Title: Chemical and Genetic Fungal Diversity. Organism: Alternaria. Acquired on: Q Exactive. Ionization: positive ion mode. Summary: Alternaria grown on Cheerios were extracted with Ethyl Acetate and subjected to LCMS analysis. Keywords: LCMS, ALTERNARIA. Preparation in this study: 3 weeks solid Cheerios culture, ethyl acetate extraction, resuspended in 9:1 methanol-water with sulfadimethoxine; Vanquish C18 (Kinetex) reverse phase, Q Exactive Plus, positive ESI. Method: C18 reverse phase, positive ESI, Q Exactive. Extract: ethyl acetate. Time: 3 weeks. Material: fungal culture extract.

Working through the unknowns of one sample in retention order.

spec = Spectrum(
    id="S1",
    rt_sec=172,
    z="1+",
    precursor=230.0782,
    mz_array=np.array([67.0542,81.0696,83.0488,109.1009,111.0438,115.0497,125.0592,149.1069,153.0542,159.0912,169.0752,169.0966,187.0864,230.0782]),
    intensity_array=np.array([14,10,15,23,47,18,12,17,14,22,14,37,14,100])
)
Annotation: Ion C11H13NNaO3+, likely [M+Na]+ of C11H13NO3; structure open. Another ion of the same compound would help confirm this. (p = 0.70).
Peak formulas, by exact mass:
67.0542 C5H7+
81.0696 C6H9+
83.0488 C5H7O+
109.1009 C8H13+
111.0438 C6H7O2+
125.0592 C7H9O2+
153.0542 C8H9O3+ loss of C3H4NNa
230.0782 precursor

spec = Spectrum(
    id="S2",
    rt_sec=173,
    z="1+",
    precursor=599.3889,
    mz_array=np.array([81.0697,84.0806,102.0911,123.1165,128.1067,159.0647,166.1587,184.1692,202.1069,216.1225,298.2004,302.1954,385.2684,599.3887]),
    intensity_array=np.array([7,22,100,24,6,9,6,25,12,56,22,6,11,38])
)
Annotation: Candidate ion formulas, none certain: C31H55N2O9+ (score 0.57, explains 98%). Assuming C31H55N2O9+: fragments: 385.2684 C20H37N2O5+, 302.1954 C15H28NO5+, 298.2004 C16H28NO4+, 216.1225 C10H18NO4+, 202.1069 C9H16NO4+, 184.1692 C11H22NO+, 166.1587 C11H20N+, 159.0647 C7H11O4+, 128.1067 C7H14NO+, 123.1165 C9H15+, 102.0911 C5H12NO+, 84.0806 C5H10N+, 81.0697 C6H9+. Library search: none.

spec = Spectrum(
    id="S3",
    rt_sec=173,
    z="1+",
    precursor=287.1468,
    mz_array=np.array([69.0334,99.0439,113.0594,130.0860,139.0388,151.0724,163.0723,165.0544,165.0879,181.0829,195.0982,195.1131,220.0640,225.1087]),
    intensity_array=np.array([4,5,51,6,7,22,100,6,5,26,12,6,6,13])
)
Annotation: Tentative composition C14H23O6+. This scan alone may not settle the call. Much of the strong signal is not assigned to this ion.

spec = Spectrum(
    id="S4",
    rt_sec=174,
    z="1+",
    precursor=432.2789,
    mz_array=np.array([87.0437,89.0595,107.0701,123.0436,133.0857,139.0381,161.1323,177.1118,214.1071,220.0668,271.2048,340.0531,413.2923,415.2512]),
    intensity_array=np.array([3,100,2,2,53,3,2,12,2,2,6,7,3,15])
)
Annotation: Likely Nonaethylene glycol, OCCOCCOCCOCCOCCOCCOCCOCCOCCO (C18H38O10, [M+NH4]+). Class: Organooxygen compounds. (p = 0.86).
Ranked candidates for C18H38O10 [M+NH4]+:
Nonaethylene glycol, OCCOCCOCCOCCOCCOCCOCCOCCOCCO 86%
something else 14%
Peak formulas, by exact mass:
89.0595 C4H9O2+ from *CCOCCO
133.0857 C6H13O3+ from *CCOCCOCCO
177.1118 C8H17O4+ from *CCOCCOCCOCCO
415.2512 C18H39O10+ loss of NH3

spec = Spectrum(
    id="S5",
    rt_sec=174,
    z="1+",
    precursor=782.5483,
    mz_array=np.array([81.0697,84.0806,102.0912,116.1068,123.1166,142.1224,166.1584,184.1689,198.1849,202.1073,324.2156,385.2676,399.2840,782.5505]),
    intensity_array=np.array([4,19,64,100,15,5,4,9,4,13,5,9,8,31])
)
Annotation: By mass alone: 142.1224 C8H16NO+, 123.1166 C9H15+, 116.1068 C6H14NO+, 102.0912 C5H12NO+, 84.0806 C5H10N+. Possible markers: 84.0806 (lysine or pipecolate immonium). No confident formula. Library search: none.

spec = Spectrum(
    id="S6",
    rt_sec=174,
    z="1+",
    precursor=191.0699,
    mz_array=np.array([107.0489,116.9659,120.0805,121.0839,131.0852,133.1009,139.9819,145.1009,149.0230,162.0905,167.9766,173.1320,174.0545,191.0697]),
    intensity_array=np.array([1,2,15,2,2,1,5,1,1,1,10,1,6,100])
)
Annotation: By mass alone: 131.0852 C10H11+, 107.0489 C7H7O+. No confident formula. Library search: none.

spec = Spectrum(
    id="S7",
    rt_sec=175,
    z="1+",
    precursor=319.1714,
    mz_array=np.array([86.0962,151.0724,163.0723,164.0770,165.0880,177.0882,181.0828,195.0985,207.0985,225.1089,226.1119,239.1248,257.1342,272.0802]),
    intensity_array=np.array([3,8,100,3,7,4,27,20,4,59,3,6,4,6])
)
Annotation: Tentatively COCN(CO)c1nc(NCO)nc(N(COC)COC)n1 or a related isomer (C11H22N6O5, [M+H]+). (p = 0.52).
Ranked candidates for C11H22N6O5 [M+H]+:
COCN(CO)c1nc(NCO)nc(N(COC)COC)n1 30%
COCNc1nc(N(CO)COC)nc(N(CO)COC)n1 24%
something else 46%
Peak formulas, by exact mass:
163.0723 C6H7N6+
165.0880 C6H9N6+
225.1089 C8H13N6O2+ loss of C3H10O3
239.1248 C9H15N6O2+ loss of C2H8O3

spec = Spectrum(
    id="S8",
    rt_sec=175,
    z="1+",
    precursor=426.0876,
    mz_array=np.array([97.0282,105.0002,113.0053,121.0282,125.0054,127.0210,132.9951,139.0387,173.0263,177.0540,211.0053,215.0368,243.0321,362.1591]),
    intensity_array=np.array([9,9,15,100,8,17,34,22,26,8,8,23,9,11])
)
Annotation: Ion C15H24NO9S2+, likely [M+NH4]+ of C15H20O9S2; structure open. (p = 0.81).
Peak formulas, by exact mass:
97.0282 C5H5O2+
105.0002 C3H5O2S+
113.0053 C5H5OS+
121.0282 C7H5O2+
125.0054 C6H5OS+
127.0210 C6H7OS+
132.9951 C4H5O3S+
139.0387 C7H7O3+
173.0263 C7H9O3S+
177.0540 C10H9O3+
211.0053 C9H7O4S+
215.0368 C9H11O4S+
243.0321 C10H11O5S+

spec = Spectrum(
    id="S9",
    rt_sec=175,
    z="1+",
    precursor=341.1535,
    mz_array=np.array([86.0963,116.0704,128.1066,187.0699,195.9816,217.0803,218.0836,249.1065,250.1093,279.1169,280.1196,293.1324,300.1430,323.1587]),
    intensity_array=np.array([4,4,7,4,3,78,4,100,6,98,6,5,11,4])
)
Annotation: Ion C11H22N6NaO5+, likely [M+Na]+ of C11H22N6O5; structure open. (p = 0.76).
Ranked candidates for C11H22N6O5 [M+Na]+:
COCNc1nc(N(CO)COC)nc(N(CO)COC)n1 20%
COCN(CO)c1nc(NCO)nc(N(COC)COC)n1 17%
something else 63%
Peak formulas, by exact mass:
128.1066 C7H14NO+
217.0803 C6H11N5O4+•
249.1065 C8H14N6NaO2+ loss of C3H8O3
279.1169 C9H16N6NaO3+ loss of C2H6O2
293.1324 C10H18N6NaO3+ loss of CH4O2

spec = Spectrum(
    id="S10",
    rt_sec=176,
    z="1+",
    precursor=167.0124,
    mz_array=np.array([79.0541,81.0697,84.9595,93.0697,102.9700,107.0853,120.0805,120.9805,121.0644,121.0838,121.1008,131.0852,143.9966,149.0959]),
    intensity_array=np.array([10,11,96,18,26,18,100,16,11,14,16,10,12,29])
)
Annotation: Reads as calcium adduct ion (CaC5H7N2O2+). This scan alone may not settle the call. (p = 0.84)

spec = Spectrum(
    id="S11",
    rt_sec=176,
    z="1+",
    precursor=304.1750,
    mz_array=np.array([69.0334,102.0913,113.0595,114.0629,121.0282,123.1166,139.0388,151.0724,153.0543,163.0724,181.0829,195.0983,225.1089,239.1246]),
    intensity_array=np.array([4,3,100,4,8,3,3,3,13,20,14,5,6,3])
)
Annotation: Tentatively C=C(C)C(=O)OCCOCCOCCOC(=O)C(=C)C (C14H22O6, [M+NH4]+). (p = 0.59).
Ranked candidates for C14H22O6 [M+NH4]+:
C=C(C)C(=O)OCCOCCOCCOC(=O)C(=C)C 59%
something else 41%
Peak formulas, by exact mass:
113.0595 C6H9O2+
121.0282 C7H5O2+
153.0543 C8H9O3+

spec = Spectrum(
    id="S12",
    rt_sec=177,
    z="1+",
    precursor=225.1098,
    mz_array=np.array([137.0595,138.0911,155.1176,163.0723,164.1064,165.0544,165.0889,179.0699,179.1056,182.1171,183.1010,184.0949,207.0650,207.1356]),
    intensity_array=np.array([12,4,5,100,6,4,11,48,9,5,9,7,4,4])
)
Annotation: Tentative composition C10H18NaO4+. This spectrum alone may not be enough to confirm it. (p = 0.61).
Peak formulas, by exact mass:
137.0595 C8H9O2+ loss of C2H9NaO2
163.0723 C8H12NaO2+ loss of C2H6O2
165.0889 C8H14NaO2+ loss of C2H4O2
183.1010 C10H15O3+ loss of H3NaO

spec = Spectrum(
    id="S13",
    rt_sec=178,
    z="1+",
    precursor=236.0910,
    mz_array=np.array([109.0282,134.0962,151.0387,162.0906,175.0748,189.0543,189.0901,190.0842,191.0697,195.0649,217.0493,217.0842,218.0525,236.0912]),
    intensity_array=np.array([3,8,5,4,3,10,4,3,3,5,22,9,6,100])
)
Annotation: Composition C12H14NO4+; not identified further. This scan alone may not settle the call.

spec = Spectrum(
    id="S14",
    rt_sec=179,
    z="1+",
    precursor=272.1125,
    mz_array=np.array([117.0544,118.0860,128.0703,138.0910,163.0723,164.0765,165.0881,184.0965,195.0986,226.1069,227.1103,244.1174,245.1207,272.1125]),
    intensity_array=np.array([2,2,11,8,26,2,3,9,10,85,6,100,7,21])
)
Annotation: Tentative composition C12H18NO6+. This scan alone may not settle the call. (p = 0.88).
Peak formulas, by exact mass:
128.0703 C6H10NO2+
138.0910 C8H12NO+
184.0965 C9H14NO3+ loss of C3H4O3
226.1069 C11H16NO4+ loss of CH2O2
244.1174 C11H18NO5+ loss of CO
272.1125 precursor

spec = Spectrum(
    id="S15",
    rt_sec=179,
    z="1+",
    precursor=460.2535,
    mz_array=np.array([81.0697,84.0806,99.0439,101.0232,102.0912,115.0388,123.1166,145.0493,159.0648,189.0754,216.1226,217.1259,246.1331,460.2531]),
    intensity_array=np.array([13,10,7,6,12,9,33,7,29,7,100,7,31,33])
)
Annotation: Tentative composition C22H38NO9+. (p = 0.87).
Peak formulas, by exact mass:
81.0697 C6H9+
84.0806 C5H10N+
99.0439 C5H7O2+
101.0232 C4H5O3+
102.0912 C5H12NO+
115.0388 C5H7O3+
123.1166 C9H15+
145.0493 C6H9O4+
159.0648 C7H11O4+
189.0754 C8H13O5+
216.1226 C10H18NO4+
246.1331 C11H20NO5+
460.2531 precursor

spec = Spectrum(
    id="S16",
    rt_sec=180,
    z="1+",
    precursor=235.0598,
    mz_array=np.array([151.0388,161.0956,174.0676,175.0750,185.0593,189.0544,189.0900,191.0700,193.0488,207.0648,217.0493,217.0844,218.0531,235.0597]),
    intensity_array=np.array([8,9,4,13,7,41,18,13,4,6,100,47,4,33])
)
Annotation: Ion C12H11O5+, likely [M+H]+ of C12H10O5; structure open. (p = 0.79).
Peak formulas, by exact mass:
151.0388 C8H7O3+ loss of C4H4O2
189.0544 C11H9O3+ loss of CH2O2
191.0700 C11H11O3+ loss of CO2
193.0488 C10H9O4+ loss of C2H2O
207.0648 C11H11O4+ loss of CO
217.0493 C12H9O4+ loss of H2O
235.0597 precursor

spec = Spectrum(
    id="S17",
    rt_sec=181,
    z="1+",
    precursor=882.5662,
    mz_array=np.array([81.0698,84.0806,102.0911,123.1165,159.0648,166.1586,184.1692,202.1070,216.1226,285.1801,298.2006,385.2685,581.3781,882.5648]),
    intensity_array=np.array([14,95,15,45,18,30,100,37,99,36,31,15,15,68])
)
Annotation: By mass alone: 166.1586 C11H20N+, 123.1165 C9H15+, 102.0911 C5H12NO+, 84.0806 C5H10N+, 81.0698 C6H9+. Possible markers: 84.0806 (lysine or pipecolate immonium). No confident formula. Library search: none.

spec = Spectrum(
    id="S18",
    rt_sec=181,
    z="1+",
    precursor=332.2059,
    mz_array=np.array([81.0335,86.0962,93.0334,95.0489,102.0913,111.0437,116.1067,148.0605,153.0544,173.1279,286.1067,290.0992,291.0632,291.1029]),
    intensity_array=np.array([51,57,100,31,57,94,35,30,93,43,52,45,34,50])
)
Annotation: Tentative composition C16H30NO6+. (p = 0.84).
Peak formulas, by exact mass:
81.0335 C5H5O+
93.0334 C6H5O+
95.0489 C6H7O+
111.0437 C6H7O2+
153.0544 C8H9O3+

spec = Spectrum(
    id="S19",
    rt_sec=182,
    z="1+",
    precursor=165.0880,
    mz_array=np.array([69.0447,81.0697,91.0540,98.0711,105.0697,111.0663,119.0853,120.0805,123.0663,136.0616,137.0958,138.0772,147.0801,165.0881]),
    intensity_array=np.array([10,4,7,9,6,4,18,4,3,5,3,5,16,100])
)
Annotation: Composition C6H9N6+; not identified further. This scan alone may not settle the call.

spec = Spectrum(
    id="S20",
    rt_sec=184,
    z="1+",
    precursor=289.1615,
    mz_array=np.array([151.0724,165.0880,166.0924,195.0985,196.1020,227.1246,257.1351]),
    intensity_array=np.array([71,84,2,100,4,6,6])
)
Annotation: Tentatively COCN(CO)c1nc(N)nc(N(COC)COC)n1 (C10H20N6O4, [M+H]+). Class: Organooxygen compounds. (p = 0.50).
Ranked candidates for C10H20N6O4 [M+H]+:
COCN(CO)c1nc(N)nc(N(COC)COC)n1 50%
COCNc1nc(NCOC)nc(N(CO)COC)n1 13%
something else 37%
Peak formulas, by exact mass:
195.0985 C7H11N6O+ loss of C3H10O3
227.1246 C8H15N6O2+ loss of C2H6O2
257.1351 C9H17N6O3+ loss of CH4O

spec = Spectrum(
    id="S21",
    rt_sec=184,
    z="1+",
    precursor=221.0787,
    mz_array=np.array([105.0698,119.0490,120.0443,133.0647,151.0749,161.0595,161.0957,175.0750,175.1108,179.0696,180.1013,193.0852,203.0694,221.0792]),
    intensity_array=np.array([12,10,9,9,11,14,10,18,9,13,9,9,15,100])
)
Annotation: Tentative composition C10H14NaO4+. This scan alone may not settle the call. (p = 0.75).
Peak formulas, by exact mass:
105.0698 C8H9+
119.0490 C8H7O+
133.0647 C9H9O+ loss of CH5NaO3
151.0749 C9H11O2+ loss of CH3NaO2
161.0595 C10H9O2+ loss of H5NaO2
179.0696 C10H11O3+ loss of H3NaO
221.0792 precursor

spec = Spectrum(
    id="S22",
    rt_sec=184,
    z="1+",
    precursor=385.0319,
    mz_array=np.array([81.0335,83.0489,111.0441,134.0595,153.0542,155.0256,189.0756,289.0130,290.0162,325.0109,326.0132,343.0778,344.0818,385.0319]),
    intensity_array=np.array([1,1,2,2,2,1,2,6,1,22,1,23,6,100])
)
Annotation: Ion C14H16Cl2N2NaO5+, likely [M+Na]+ of C14H16Cl2N2O5; structure open. Another ion of the same compound would help confirm this. (p = 0.71).
Peak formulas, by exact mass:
81.0335 C5H5O+
83.0489 C5H7O+
111.0441 C6H7O2+
134.0595 C8H8NO+
153.0542 C8H9O3+
155.0256 C8H8ClO+
289.0130 C11H11Cl2N2O3+ loss of C3H5NaO2
325.0109 C12H12Cl2N2NaO3+ loss of C2H4O2
385.0319 precursor

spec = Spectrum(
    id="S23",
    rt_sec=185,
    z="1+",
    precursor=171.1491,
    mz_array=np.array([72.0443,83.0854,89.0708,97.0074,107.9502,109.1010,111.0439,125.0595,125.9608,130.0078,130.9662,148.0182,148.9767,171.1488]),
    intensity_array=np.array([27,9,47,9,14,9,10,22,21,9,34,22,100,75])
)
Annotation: Tentative composition C9H19N2O+. Much of the strong signal is not assigned to this ion.

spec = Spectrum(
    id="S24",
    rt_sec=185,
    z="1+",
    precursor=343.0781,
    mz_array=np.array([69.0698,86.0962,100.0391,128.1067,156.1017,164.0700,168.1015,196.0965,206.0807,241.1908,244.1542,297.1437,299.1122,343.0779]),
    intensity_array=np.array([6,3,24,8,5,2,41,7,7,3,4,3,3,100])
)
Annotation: By mass alone: 156.1017 C8H14NO2+, 128.1067 C7H14NO+, 100.0391 C4H6NO2+, 86.0962 C5H12N+, 69.0698 C5H9+. Candidate ion formulas, none certain: C14H19N2O4S2+ (score 0.15, explains 75%). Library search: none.

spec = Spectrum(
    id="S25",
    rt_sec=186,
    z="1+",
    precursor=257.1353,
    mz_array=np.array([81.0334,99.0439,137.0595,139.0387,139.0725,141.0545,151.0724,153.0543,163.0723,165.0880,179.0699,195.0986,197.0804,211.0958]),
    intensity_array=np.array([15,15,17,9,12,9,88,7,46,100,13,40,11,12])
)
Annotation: Tentative composition C9H17N6O3+. (p = 0.64).
Ranked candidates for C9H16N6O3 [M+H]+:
COCNc1nc(NCC=O)nc(NCOC)n1 11%
N-[4,6-bis(methoxymethylamino)-1,3,5-triazin-2-yl]acetamide, COCNc1nc(NCOC)nc(NC(C)=O)n1 5%
something else 84%
Peak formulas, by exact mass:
81.0334 C5H5O+
99.0439 C5H7O2+
163.0723 C6H7N6+ loss of C3H10O3
165.0880 C6H9N6+ loss of C3H8O3
195.0986 C7H11N6O+ loss of C2H6O2

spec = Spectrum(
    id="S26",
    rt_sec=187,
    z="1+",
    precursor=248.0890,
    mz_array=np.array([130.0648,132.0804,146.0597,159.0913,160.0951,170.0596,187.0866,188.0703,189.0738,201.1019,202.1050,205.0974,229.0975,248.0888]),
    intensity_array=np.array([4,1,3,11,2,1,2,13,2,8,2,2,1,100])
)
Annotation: Tentative composition C11H15NNaO4+. This scan alone may not settle the call.

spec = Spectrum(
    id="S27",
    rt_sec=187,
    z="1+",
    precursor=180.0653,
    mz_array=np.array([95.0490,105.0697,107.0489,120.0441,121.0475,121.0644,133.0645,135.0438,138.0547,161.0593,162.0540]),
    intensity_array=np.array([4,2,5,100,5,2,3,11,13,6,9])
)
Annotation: Tentatively N-Acetylanthranilic acid, CC(=O)Nc1ccccc1C(=O)O (C9H9NO3, [M+H]+). (p = 0.66).
Ranked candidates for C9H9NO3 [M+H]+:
N-Acetylanthranilic acid, CC(=O)Nc1ccccc1C(=O)O 66%
4-Acetamidobenzoic acid, CC(=O)Nc1ccc(C(=O)O)cc1 4%
something else 30%
Peak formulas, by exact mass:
107.0489 C7H7O+ loss of C2H3NO2
120.0441 C7H6NO+ loss of C2H4O2
135.0438 C8H7O2+ loss of CH3NO
138.0547 C7H8NO2+ loss of C2H2O
162.0540 C9H8NO2+ loss of H2O

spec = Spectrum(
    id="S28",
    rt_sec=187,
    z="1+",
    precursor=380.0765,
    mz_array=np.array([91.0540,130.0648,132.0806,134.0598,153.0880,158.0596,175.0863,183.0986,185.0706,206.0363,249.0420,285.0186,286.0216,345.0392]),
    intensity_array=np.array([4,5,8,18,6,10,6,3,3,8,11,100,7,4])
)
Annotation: Ion C14H20Cl2N3O5+, likely [M+NH4]+ of C14H16Cl2N2O5; structure open. (p = 0.77).
Ranked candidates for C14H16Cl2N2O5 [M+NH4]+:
CC(=O)OCC(NC(=O)C(Cl)Cl)C(O)c1ccc(C(N)=O)cc1 (in silico) 13%
CC(=O)OCC(NC(=O)C(Cl)Cl)C(O)c1ccc(NC=O)cc1 (in silico) 3%
something else 84%
Peak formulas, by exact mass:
130.0648 C9H8N+
132.0806 C9H10N+
134.0598 C8H8NO+
158.0596 C10H8NO+
175.0863 C10H11N2O+
206.0363 C11H9ClNO+
249.0420 C12H10ClN2O2+
285.0186 C12H11Cl2N2O2+ loss of C2H9NO3
345.0392 C14H15Cl2N2O4+ loss of H2O + NH3

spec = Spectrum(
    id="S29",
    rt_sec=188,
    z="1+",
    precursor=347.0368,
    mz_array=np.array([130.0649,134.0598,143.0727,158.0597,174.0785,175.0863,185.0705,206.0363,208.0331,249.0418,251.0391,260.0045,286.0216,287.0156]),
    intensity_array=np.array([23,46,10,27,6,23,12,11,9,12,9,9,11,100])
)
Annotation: Reads as calcium adduct ion (CaC14H15N2O4S+). (p = 0.52)
